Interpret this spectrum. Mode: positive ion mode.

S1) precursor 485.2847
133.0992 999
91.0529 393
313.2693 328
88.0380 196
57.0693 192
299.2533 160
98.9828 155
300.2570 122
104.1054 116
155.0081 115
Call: Best ion formula, uncertain: C22H46O9P+. This scan alone may not settle the call. Retention 7.6 min.

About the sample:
Organism: Mus musculus
Acquired on: Q Exactive
Material: feces
Method: Q Exactive
Strain: C57BL/6J
Title: Hyperglycemic Gut Antibiotic Resilience
